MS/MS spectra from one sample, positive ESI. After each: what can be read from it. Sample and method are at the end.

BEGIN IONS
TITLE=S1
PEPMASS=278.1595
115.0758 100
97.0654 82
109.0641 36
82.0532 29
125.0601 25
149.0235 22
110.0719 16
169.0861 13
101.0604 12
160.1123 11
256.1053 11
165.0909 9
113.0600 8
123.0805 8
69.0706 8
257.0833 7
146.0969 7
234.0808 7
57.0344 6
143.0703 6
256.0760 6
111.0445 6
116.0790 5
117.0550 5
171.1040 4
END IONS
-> Likely formula C12H20O6 ([M+NH4]+, ion C12H24NO6+). This scan alone may not settle the call. Eluted at 8.3 min.
Assigned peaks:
  m/z 57.0344 C3H5O+
  m/z 69.0706 C5H9+
  m/z 97.0654 C6H9O+
  m/z 101.0604 C5H9O2+
  m/z 111.0445 C6H7O2+
  m/z 113.0600 C6H9O2+
  m/z 115.0758 C6H11O2+
  m/z 117.0550 C5H9O3+
  m/z 123.0805 C8H11O+
  m/z 125.0601 C7H9O2+
  m/z 143.0703 C7H11O3+
  m/z 149.0235 C8H5O3+
  m/z 160.1123 C11H14N+
  m/z 165.0909 C10H13O2+
  m/z 169.0861 C9H13O3+

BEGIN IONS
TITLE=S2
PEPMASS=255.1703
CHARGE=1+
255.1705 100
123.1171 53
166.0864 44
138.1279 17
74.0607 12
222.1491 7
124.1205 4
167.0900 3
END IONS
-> Tentatively CC1(C)CC(N2C(=O)CCC2=O)CC(C)(C)N1O (C13H22N2O3, [M+H]+). Class: Piperidines. Eluted at 6.9 min.
Assigned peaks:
  m/z 74.0607 C3H8NO+
  m/z 123.1171 C9H15+
  m/z 138.1279 C9H16N+
  m/z 166.0864 C9H12NO2+ (loss of C4H11NO)
  m/z 255.1705 precursor
Possible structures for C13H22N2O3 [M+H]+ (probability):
  CC1(C)CC(N2C(=O)CCC2=O)CC(C)(C)N1O, p=50%
  CC1(C)CC(NC(=O)C=CC=O)CC(C)(C)N1O, p=4%
  other, p=46%

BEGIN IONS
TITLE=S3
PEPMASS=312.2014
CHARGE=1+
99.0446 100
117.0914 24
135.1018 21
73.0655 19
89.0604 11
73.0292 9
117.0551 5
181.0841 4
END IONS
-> Small ions: 135.1018 C6H15O3+, 117.0914 C6H13O2+, 99.0446 C5H7O2+, 89.0604 C4H9O2+, 73.0655 C4H9O+, 73.0292 C3H5O2+. Candidate ion formulas, none certain: C13H30NO7+ (82% of fragment height). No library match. Eluted at 8.3 min.

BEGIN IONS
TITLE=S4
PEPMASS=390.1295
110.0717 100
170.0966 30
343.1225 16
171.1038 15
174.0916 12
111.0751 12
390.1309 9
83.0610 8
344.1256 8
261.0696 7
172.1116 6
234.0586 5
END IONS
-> Candidate ion formulas, none certain: C18H20N3O7+ (61% of fragment height). If right, neutral C18H19N3O7, [M+H]+. Under C18H20N3O7+: fragments: 174.0916 C11H12NO+, 110.0717 C5H8N3+, 83.0610 C4H7N2+. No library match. Eluted at 8.1 min.

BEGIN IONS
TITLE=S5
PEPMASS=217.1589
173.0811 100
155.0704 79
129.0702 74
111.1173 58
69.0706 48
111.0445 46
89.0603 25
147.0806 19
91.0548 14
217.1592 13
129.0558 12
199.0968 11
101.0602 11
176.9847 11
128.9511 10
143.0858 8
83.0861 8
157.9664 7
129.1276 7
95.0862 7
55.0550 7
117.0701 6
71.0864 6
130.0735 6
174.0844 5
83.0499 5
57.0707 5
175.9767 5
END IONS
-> Ion formula probably C15H21O+. Eluted at 5.5 min.

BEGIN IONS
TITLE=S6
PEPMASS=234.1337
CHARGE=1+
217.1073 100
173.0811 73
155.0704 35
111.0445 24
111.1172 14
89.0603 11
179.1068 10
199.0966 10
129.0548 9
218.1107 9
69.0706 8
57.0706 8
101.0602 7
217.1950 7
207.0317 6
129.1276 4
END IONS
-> Likely Lactone G (AA-DEG), O=C1CCCCC(=O)OCCOCCO1 (C10H16O5, [M+NH4]+). Eluted at 3.2 min.
Assigned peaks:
  m/z 57.0706 C4H9+
  m/z 69.0706 C5H9+
  m/z 89.0603 C4H9O2+
  m/z 101.0602 C5H9O2+
  m/z 111.0445 C6H7O2+
  m/z 111.1172 C8H15+
  m/z 129.0548 C6H9O3+
  m/z 129.1276 C8H17O+
  m/z 155.0704 C8H11O3+ (loss of C2H9NO2)
  m/z 173.0811 C8H13O4+ (loss of C2H7NO)
  m/z 199.0966 C10H15O4+ (loss of H2O + NH3)
  m/z 217.1073 C10H17O5+ (loss of NH3)
Possible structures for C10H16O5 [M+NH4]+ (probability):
  Lactone G (AA-DEG), O=C1CCCCC(=O)OCCOCCO1, p=82%
  other, p=18%

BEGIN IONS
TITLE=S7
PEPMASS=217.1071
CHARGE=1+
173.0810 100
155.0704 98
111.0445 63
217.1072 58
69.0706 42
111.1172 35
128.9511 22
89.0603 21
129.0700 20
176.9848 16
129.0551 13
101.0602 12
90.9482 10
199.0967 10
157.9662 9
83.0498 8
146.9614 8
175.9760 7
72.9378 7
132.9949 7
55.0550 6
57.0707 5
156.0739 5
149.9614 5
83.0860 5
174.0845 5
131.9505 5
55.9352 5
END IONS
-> Likely formula C10H16O5 ([M+H]+, ion C10H17O5+). Eluted at 6.4 min.
Assigned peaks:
  m/z 55.0550 C4H7+
  m/z 57.0707 C4H9+
  m/z 69.0706 C5H9+
  m/z 83.0498 C5H7O+
  m/z 83.0860 C6H11+
  m/z 89.0603 C4H9O2+
  m/z 101.0602 C5H9O2+
  m/z 111.0445 C6H7O2+
  m/z 111.1172 C8H15+
  m/z 129.0551 C6H9O3+ (loss of C4H8O2)
  m/z 155.0704 C8H11O3+ (loss of C2H6O2)
  m/z 173.0810 C8H13O4+ (loss of C2H4O)
  m/z 199.0967 C10H15O4+ (loss of H2O)
  m/z 217.1072 precursor
Possible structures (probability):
  Lactone G (AA-DEG), O=C1CCCCC(=O)OCCOCCO1 as [M+H]+, p=30%
  bis(2-hydroxyethyl) hexanedioate, O=C(CCCCC(=O)OCCO)OCCO as [M+H-H2O]+, p=10%
  6-[2-(2-hydroxyethoxy)ethoxy]-6-oxohexanoic acid, O=C(O)CCCCC(=O)OCCOCCO as [M+H-H2O]+, p=9%
  other, p=51%

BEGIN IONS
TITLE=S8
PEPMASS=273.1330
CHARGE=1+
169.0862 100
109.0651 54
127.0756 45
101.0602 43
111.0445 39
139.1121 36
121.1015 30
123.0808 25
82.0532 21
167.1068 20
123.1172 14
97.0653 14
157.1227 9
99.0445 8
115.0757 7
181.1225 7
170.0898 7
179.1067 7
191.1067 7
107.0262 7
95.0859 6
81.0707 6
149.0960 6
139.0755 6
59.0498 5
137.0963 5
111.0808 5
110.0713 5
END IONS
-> Likely formula C13H20O6 ([M+H]+, ion C13H21O6+). Eluted at 8.3 min.
Assigned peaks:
  m/z 59.0498 C3H7O+
  m/z 81.0707 C6H9+
  m/z 95.0859 C7H11+
  m/z 97.0653 C6H9O+
  m/z 99.0445 C5H7O2+
  m/z 101.0602 C5H9O2+
  m/z 109.0651 C7H9O+
  m/z 111.0445 C6H7O2+
  m/z 111.0808 C7H11O+
  m/z 115.0757 C6H11O2+
  m/z 121.1015 C9H13+
  m/z 123.0808 C8H11O+
  m/z 123.1172 C9H15+
  m/z 127.0756 C7H11O2+
  m/z 137.0963 C9H13O+
  m/z 139.0755 C8H11O2+
  m/z 139.1121 C9H15O+
  m/z 149.0960 C10H13O+
  m/z 157.1227 C9H17O2+
  m/z 167.1068 C10H15O2+
  m/z 169.0862 C9H13O3+
  m/z 179.1067 C11H15O2+ (loss of C2H6O4)
  m/z 181.1225 C11H17O2+ (loss of C2H4O4)
  m/z 191.1067 C12H15O2+ (loss of CH6O4)

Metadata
Source given for the study: environmental samples
Sample: material: fracking fluid; method: amino acid targeted analysis
Title: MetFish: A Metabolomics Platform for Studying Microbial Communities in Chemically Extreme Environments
